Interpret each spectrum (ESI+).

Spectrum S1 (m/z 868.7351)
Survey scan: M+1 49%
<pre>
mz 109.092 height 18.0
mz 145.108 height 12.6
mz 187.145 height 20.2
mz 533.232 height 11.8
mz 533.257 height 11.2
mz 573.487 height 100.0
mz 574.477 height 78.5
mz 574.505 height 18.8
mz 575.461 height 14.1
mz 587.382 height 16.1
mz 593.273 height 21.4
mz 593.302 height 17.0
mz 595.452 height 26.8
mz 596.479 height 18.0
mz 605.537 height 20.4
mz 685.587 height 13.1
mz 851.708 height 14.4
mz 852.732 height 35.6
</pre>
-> Mass differences fit NH3 to 851.708. Assigned ions: 574.505 C33H68NO6+, 574.477 C36H64NO4+, 573.487 C37H65O4+. Ion formula probably C55H98NO6+. Retention 7.7 min. Collision energy 20.

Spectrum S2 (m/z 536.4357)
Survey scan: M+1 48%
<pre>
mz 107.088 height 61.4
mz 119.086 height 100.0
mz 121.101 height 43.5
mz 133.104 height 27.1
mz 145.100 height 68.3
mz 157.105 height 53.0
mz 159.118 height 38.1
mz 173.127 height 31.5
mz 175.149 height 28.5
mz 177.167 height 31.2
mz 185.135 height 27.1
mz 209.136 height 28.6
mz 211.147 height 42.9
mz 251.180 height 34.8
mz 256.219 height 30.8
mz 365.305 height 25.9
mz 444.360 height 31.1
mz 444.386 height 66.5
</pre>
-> No confident match or formula. Retention 7.8 min. Collision energy 20.

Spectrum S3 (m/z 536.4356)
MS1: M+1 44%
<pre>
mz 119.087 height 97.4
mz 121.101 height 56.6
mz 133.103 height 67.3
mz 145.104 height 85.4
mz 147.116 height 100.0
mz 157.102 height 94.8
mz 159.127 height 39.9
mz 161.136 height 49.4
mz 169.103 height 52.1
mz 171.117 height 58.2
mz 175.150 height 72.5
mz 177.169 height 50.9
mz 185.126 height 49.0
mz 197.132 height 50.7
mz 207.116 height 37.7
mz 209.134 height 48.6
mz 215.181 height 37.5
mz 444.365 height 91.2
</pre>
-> No confident match or formula. Retention 7.8 min. Collision energy 20.

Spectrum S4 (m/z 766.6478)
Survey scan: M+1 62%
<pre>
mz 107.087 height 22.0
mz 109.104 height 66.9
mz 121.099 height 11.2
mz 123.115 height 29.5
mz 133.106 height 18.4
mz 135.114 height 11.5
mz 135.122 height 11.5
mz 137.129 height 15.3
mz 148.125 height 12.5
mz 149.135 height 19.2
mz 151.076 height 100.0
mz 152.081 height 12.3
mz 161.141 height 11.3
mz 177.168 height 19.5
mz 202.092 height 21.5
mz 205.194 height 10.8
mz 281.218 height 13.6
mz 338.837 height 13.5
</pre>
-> Ion formula probably C53H84NO2+. A better scan would help confirm this. Much of the strong signal is not assigned to this ion. Retention 7.8 min. Collision energy 20.

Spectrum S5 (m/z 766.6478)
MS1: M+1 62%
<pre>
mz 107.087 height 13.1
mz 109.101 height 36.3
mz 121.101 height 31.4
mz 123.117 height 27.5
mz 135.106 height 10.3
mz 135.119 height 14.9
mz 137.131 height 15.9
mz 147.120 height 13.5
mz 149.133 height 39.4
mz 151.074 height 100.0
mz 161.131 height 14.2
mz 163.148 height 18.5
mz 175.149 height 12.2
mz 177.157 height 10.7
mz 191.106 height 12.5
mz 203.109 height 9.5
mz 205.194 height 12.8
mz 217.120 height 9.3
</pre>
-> C53H84NO2+; most likely C53H80O2 as [M+NH4]+. No structure assigned. Retention 7.8 min. Collision energy 20.
Candidates for C53H80O2 [M+NH4]+, with the chance of each: Plastoquinone, CC(C)=CCCC(C)=CCCC(C)=CCCC(C)=CCCC(C)=CCCC(C)=CCCC(C)=CCCC(C)=CCCC(C)=CCC1=CC(=O)C(C)=C(C)C1=O 0.46; CC(C)=CCCC(C)=CCCC(C)=CCCC(C)=CCCC(C)=CCCC=C(C)CCC(C)=CCCC(C)=CCCC(C)=CCC1=CC(=O)C(C)=C(C)C1=O 0.04; other 0.50

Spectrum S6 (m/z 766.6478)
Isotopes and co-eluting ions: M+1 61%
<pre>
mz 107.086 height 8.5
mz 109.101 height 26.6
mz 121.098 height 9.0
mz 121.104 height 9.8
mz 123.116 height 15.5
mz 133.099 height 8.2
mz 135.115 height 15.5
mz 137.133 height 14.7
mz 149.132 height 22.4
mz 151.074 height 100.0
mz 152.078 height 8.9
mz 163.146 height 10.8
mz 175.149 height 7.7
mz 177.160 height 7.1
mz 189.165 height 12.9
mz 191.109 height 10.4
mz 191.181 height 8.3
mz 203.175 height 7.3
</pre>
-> C53H84NO2+; most likely C53H80O2 as [M+NH4]+. No structure assigned. A better scan would help confirm this. Retention 7.8 min. Collision energy 20.
Candidates for C53H80O2 [M+NH4]+, with the chance of each: Plastoquinone, CC(C)=CCCC(C)=CCCC(C)=CCCC(C)=CCCC(C)=CCCC(C)=CCCC(C)=CCCC(C)=CCCC(C)=CCC1=CC(=O)C(C)=C(C)C1=O 0.33; CC(C)=CCCC(C)=CCCC(C)=CCCC(C)=CCCC(C)=CCCC=C(C)CCC(C)=CCCC(C)=CCCC(C)=CCC1=CC(=O)C(C)=C(C)C1=O 0.03; other 0.64

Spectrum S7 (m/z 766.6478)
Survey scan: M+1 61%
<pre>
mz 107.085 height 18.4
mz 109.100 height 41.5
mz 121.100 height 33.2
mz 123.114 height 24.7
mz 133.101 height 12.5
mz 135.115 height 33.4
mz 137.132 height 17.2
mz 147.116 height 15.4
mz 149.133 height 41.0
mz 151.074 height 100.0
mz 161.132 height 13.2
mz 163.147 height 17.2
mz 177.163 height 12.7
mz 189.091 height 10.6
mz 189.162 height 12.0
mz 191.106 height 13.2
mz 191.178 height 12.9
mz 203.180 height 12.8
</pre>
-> C53H84NO2+; most likely C53H80O2 as [M+NH4]+. No structure assigned. Retention 7.8 min. Collision energy 20.
Candidates for C53H80O2 [M+NH4]+, with the chance of each: Plastoquinone, CC(C)=CCCC(C)=CCCC(C)=CCCC(C)=CCCC(C)=CCCC(C)=CCCC(C)=CCCC(C)=CCCC(C)=CCC1=CC(=O)C(C)=C(C)C1=O 0.46; CC(C)=CCCC(C)=CCCC(C)=CCCC(C)=CCCC(C)=CCCC=C(C)CCC(C)=CCCC(C)=CCCC(C)=CCC1=CC(=O)C(C)=C(C)C1=O 0.04; other 0.50

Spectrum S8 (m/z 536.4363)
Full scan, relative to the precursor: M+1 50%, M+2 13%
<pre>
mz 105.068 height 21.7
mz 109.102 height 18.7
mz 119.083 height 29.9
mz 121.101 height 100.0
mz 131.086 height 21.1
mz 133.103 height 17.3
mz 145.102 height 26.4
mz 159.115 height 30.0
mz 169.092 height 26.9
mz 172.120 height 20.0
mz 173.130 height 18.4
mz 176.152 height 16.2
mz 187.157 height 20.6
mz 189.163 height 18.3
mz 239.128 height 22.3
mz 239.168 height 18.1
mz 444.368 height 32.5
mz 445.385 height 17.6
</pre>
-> Unassigned. Retention 7.8 min. Collision energy 20.

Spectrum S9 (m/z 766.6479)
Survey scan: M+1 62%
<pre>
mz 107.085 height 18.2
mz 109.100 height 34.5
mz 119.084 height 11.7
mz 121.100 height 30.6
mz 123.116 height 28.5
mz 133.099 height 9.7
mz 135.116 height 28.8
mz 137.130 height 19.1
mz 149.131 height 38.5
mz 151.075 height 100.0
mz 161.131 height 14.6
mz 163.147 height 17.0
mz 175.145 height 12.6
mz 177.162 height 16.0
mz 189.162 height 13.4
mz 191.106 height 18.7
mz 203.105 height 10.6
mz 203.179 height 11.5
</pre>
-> C53H84NO2+; most likely C53H80O2 as [M+NH4]+. No structure assigned. Retention 7.8 min. Collision energy 20.
Candidates for C53H80O2 [M+NH4]+, with the chance of each: Plastoquinone, CC(C)=CCCC(C)=CCCC(C)=CCCC(C)=CCCC(C)=CCCC(C)=CCCC(C)=CCCC(C)=CCCC(C)=CCC1=CC(=O)C(C)=C(C)C1=O 0.46; CC(C)=CCCC(C)=CCCC(C)=CCCC(C)=CCCC(C)=CCCC=C(C)CCC(C)=CCCC(C)=CCCC(C)=CCC1=CC(=O)C(C)=C(C)C1=O 0.04; other 0.50

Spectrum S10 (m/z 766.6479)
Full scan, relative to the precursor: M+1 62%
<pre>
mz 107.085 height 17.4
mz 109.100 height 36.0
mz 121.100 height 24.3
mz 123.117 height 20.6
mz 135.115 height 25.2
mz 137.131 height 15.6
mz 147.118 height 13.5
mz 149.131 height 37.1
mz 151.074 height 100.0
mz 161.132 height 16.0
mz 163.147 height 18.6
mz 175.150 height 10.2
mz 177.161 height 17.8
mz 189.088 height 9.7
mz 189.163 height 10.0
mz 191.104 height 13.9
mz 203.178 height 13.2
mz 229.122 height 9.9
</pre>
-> C53H84NO2+; most likely C53H80O2 as [M+NH4]+. No structure assigned. Retention 7.8 min. Collision energy 20.
Candidates for C53H80O2 [M+NH4]+, with the chance of each: Plastoquinone, CC(C)=CCCC(C)=CCCC(C)=CCCC(C)=CCCC(C)=CCCC(C)=CCCC(C)=CCCC(C)=CCCC(C)=CCC1=CC(=O)C(C)=C(C)C1=O 0.46; CC(C)=CCCC(C)=CCCC(C)=CCCC(C)=CCCC(C)=CCCC=C(C)CCC(C)=CCCC(C)=CCCC(C)=CCC1=CC(=O)C(C)=C(C)C1=O 0.04; other 0.50

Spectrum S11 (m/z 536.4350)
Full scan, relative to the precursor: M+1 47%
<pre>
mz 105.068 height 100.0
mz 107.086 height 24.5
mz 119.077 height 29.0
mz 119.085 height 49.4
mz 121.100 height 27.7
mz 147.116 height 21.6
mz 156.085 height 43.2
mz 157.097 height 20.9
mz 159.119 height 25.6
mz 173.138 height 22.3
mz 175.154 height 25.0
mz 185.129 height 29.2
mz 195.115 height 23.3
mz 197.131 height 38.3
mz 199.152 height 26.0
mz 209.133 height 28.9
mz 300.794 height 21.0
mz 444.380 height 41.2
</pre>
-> Fragments with one fitting formula: 107.086 C8H11+. Retention 7.8 min. Collision energy 20.

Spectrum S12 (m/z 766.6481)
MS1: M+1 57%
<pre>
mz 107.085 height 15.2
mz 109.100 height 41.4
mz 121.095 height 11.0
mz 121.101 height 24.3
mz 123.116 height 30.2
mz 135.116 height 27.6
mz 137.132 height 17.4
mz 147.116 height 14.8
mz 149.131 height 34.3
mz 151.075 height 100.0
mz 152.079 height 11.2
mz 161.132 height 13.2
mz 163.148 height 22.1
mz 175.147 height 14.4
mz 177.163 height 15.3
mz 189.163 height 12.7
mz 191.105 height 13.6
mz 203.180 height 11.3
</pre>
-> [M+NH4]+ of C53H80O2; a weak lead is Plastoquinone, CC(C)=CCCC(C)=CCCC(C)=CCCC(C)=CCCC(C)=CCCC(C)=CCCC(C)=CCCC(C)=CCCC(C)=CCC1=CC(=O)C(C)=C(C)C1=O or something close to it. Class: Prenol lipids. Retention 7.8 min. Collision energy 20.
Candidates for C53H80O2 [M+NH4]+, with the chance of each: Plastoquinone, CC(C)=CCCC(C)=CCCC(C)=CCCC(C)=CCCC(C)=CCCC(C)=CCCC(C)=CCCC(C)=CCCC(C)=CCC1=CC(=O)C(C)=C(C)C1=O 0.38; CC(C)=CCCC(C)=CCCC(C)=CCCC(C)=CCCC(C)=CCCC=C(C)CCC(C)=CCCC(C)=CCCC(C)=CCC1=CC(=O)C(C)=C(C)C1=O 0.07; CC(C)=CCCC(C)=CCCC(C)=CCCC(C)=CCCC(C)=CCCC(C)=CCCC(C)=CCCC(C)=CCCC(C)=CCCC1=CC(=O)C=C(C)C1=O 0.04; other 0.51

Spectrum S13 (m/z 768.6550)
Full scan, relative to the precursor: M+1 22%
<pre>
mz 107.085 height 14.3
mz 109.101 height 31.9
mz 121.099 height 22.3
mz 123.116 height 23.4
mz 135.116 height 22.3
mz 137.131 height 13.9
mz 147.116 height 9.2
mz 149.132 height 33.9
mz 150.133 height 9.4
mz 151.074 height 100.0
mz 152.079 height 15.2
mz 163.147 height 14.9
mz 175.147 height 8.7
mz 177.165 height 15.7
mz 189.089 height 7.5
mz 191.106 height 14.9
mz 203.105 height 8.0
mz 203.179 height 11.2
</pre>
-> C53H86NO2+; most likely C53H82O2 as [M+NH4]+. No structure assigned. Class: Prenol lipids. A better scan would help confirm this. Retention 7.8 min. Collision energy 20.
Candidates for C53H82O2 [M+NH4]+, with the chance of each: plastochromanol 8, CC(C)=CCCC(C)=CCCC(C)=CCCC(C)=CCCC(C)=CCCC(C)=CCCC(C)=CCCC(C)=CCCC1(C)CCc2cc(O)c(C)c(C)c2O1 0.23; plastoquinol-9, CC(C)=CCCC(C)=CCCC(C)=CCCC(C)=CCCC(C)=CCCC(C)=CCCC(C)=CCCC(C)=CCCC(C)=CCc1cc(O)c(C)c(C)c1O 0.10; other 0.67

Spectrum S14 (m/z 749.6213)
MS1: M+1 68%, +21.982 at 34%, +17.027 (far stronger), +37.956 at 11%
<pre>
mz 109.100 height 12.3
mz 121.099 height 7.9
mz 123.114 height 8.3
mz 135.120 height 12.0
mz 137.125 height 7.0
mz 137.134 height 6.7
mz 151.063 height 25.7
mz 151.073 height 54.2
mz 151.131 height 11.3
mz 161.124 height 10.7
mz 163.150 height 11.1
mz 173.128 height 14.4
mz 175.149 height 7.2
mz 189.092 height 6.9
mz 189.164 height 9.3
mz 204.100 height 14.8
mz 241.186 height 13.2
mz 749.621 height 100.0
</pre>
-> Ion formula probably C53H81O2+. Another ion of the same compound would help confirm this. Much of the strong signal is not assigned to this ion. Retention 7.8 min. Collision energy 20.

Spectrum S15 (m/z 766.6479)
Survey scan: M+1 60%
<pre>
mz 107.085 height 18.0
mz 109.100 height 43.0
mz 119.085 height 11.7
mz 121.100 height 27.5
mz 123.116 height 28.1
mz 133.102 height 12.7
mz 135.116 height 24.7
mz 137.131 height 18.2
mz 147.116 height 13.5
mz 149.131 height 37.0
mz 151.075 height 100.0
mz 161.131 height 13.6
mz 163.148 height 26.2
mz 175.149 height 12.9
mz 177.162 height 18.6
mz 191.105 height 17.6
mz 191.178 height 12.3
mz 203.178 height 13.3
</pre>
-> Fragment formulas: 151.075 C9H11O2+, 109.100 C8H13+. C53H84NO2+; most likely C53H80O2 as [M+NH4]+. No structure assigned. Retention 7.8 min. Collision energy 20.
Candidates for C53H80O2 [M+NH4]+, with the chance of each: Plastoquinone, CC(C)=CCCC(C)=CCCC(C)=CCCC(C)=CCCC(C)=CCCC(C)=CCCC(C)=CCCC(C)=CCCC(C)=CCC1=CC(=O)C(C)=C(C)C1=O 0.46; CC(C)=CCCC(C)=CCCC(C)=CCCC(C)=CCCC(C)=CCCC=C(C)CCC(C)=CCCC(C)=CCCC(C)=CCC1=CC(=O)C(C)=C(C)C1=O 0.04; other 0.50

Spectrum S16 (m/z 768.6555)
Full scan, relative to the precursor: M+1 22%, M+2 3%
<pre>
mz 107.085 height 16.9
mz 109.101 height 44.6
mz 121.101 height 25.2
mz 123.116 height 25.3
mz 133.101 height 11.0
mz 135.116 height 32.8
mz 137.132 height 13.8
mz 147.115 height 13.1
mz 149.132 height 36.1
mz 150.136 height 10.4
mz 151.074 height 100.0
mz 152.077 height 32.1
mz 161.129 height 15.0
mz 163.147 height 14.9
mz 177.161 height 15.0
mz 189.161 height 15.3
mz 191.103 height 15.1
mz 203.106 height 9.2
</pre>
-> C53H86NO2+; most likely C53H82O2 as [M+NH4]+. No structure assigned. A better scan would help confirm this. Retention 7.8 min. Collision energy 20.
Candidates for C53H82O2 [M+NH4]+, with the chance of each: plastochromanol 8, CC(C)=CCCC(C)=CCCC(C)=CCCC(C)=CCCC(C)=CCCC(C)=CCCC(C)=CCCC(C)=CCCC1(C)CCc2cc(O)c(C)c(C)c2O1 0.23; plastoquinol-9, CC(C)=CCCC(C)=CCCC(C)=CCCC(C)=CCCC(C)=CCCC(C)=CCCC(C)=CCCC(C)=CCCC(C)=CCc1cc(O)c(C)c(C)c1O 0.10; other 0.67

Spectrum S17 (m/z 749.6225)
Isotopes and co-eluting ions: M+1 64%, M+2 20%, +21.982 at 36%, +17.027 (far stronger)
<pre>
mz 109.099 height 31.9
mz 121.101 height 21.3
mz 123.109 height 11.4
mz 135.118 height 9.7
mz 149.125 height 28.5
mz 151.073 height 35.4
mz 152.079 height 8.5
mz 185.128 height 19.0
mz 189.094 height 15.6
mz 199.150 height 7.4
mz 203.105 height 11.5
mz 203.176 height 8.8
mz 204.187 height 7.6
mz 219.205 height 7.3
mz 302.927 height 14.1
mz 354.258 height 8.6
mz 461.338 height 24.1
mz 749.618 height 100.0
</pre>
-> Ion formula probably C53H81O2+. Another ion of the same compound would help confirm this. Retention 7.9 min. Collision energy 20.

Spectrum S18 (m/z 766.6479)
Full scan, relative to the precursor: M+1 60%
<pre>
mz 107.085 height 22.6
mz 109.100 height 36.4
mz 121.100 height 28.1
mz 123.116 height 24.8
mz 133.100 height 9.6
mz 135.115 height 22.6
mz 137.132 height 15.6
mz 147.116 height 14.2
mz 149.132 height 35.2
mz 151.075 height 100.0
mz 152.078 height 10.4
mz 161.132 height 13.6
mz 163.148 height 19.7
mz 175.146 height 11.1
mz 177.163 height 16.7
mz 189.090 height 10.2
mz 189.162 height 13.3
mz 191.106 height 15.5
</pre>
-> C53H84NO2+; most likely C53H80O2 as [M+NH4]+. No structure assigned. Retention 7.9 min. Collision energy 20.
Candidates for C53H80O2 [M+NH4]+, with the chance of each: Plastoquinone, CC(C)=CCCC(C)=CCCC(C)=CCCC(C)=CCCC(C)=CCCC(C)=CCCC(C)=CCCC(C)=CCCC(C)=CCC1=CC(=O)C(C)=C(C)C1=O 0.46; CC(C)=CCCC(C)=CCCC(C)=CCCC(C)=CCCC(C)=CCCC=C(C)CCC(C)=CCCC(C)=CCCC(C)=CCC1=CC(=O)C(C)=C(C)C1=O 0.04; other 0.50

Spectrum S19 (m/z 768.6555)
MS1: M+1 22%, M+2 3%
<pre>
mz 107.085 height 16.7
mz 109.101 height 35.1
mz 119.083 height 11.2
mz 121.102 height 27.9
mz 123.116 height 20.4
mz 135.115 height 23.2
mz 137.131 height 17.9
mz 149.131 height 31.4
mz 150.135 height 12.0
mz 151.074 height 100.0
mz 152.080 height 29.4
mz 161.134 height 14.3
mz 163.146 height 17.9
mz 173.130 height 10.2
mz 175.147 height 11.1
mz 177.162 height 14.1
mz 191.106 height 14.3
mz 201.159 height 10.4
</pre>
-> C53H86NO2+; most likely C53H82O2 as [M+NH4]+. No structure assigned. A better scan would help confirm this. Retention 7.9 min. Collision energy 20.
Candidates for C53H82O2 [M+NH4]+, with the chance of each: plastochromanol 8, CC(C)=CCCC(C)=CCCC(C)=CCCC(C)=CCCC(C)=CCCC(C)=CCCC(C)=CCCC(C)=CCCC1(C)CCc2cc(O)c(C)c(C)c2O1 0.23; plastoquinol-9, CC(C)=CCCC(C)=CCCC(C)=CCCC(C)=CCCC(C)=CCCC(C)=CCCC(C)=CCCC(C)=CCCC(C)=CCc1cc(O)c(C)c(C)c1O 0.10; other 0.67

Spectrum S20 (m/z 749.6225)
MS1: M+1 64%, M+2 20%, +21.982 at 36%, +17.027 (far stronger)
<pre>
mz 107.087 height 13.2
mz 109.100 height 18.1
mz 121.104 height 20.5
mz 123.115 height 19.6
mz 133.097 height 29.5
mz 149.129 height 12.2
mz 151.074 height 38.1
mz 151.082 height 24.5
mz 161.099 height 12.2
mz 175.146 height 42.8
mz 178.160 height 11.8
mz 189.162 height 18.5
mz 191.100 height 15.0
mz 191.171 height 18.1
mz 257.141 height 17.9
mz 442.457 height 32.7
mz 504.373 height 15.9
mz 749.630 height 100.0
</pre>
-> Ion formula probably C53H81O2+. Another ion of the same compound would help confirm this. Retention 7.9 min. Collision energy 20.

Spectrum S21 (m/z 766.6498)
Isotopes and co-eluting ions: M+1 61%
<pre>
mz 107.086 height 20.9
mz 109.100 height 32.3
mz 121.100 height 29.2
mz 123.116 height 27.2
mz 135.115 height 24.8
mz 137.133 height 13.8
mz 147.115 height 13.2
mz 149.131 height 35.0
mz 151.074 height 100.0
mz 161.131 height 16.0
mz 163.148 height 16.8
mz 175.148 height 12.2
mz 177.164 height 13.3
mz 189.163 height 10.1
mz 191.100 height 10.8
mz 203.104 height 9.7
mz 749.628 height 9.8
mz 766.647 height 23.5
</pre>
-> C53H84NO2+; most likely C53H80O2 as [M+NH4]+. No structure assigned. Retention 7.9 min. Collision energy 20.
Candidates for C53H80O2 [M+NH4]+, with the chance of each: Plastoquinone, CC(C)=CCCC(C)=CCCC(C)=CCCC(C)=CCCC(C)=CCCC(C)=CCCC(C)=CCCC(C)=CCCC(C)=CCC1=CC(=O)C(C)=C(C)C1=O 0.46; CC(C)=CCCC(C)=CCCC(C)=CCCC(C)=CCCC(C)=CCCC=C(C)CCC(C)=CCCC(C)=CCCC(C)=CCC1=CC(=O)C(C)=C(C)C1=O 0.04; other 0.50

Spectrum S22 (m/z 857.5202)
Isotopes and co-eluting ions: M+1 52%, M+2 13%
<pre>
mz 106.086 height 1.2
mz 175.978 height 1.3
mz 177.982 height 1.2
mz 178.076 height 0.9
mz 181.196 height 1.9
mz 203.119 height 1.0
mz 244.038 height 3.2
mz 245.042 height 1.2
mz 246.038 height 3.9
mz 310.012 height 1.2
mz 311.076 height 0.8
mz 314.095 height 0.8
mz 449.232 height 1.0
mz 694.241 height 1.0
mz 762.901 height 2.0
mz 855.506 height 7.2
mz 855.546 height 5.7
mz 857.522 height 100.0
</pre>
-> Fragments with one fitting formula: 106.086 C4H12NO2+. Retention 7.9 min. Collision energy 20.

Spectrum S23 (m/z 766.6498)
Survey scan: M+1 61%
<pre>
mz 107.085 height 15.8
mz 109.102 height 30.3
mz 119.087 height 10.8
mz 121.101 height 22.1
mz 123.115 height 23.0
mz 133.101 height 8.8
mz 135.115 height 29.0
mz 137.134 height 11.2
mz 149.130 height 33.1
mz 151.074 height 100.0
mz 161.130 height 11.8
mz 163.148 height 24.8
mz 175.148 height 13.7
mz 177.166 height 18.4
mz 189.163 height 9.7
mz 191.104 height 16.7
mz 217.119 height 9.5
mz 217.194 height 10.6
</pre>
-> C53H84NO2+; most likely C53H80O2 as [M+NH4]+. No structure assigned. Retention 7.9 min. Collision energy 20.
Candidates for C53H80O2 [M+NH4]+, with the chance of each: Plastoquinone, CC(C)=CCCC(C)=CCCC(C)=CCCC(C)=CCCC(C)=CCCC(C)=CCCC(C)=CCCC(C)=CCCC(C)=CCC1=CC(=O)C(C)=C(C)C1=O 0.46; CC(C)=CCCC(C)=CCCC(C)=CCCC(C)=CCCC(C)=CCCC=C(C)CCC(C)=CCCC(C)=CCCC(C)=CCC1=CC(=O)C(C)=C(C)C1=O 0.04; other 0.50

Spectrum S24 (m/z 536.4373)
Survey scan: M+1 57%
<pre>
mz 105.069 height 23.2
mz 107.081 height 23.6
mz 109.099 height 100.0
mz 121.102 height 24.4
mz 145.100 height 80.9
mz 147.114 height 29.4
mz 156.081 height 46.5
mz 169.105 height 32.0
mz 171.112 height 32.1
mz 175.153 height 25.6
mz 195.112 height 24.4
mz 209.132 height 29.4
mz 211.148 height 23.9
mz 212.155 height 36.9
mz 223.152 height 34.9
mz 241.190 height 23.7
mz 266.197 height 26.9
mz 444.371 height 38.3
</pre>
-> Fragments with one fitting formula: 156.081 C11H10N+. Retention 7.9 min. Collision energy 20.

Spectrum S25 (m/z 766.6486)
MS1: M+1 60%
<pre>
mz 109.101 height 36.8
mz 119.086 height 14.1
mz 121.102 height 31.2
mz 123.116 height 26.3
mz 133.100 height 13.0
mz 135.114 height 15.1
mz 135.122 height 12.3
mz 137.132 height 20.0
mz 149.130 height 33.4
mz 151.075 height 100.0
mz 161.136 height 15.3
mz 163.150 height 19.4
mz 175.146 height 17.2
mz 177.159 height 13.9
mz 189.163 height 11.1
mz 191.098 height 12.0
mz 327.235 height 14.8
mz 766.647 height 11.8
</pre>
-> Fragment formulas: 175.146 C13H19+, 163.150 C12H19+, 151.075 C9H11O2+, 137.132 C10H17+, 123.116 C9H15+, 109.101 C8H13+. C53H84NO2+; most likely C53H80O2 as [M+NH4]+. No structure assigned. Retention 7.9 min. Collision energy 20.
Candidates for C53H80O2 [M+NH4]+, with the chance of each: Plastoquinone, CC(C)=CCCC(C)=CCCC(C)=CCCC(C)=CCCC(C)=CCCC(C)=CCCC(C)=CCCC(C)=CCCC(C)=CCC1=CC(=O)C(C)=C(C)C1=O 0.46; CC(C)=CCCC(C)=CCCC(C)=CCCC(C)=CCCC(C)=CCCC=C(C)CCC(C)=CCCC(C)=CCCC(C)=CCC1=CC(=O)C(C)=C(C)C1=O 0.04; other 0.50

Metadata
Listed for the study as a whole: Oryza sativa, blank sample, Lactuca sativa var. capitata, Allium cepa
Acquired on: Waters Xevo G2 Q-Tof
This injection: organism: Cucurbita pepo var. melopepo; growth med: soil (promix and vermiculite); cultivar: Diner; tissue: leaf, stem
Data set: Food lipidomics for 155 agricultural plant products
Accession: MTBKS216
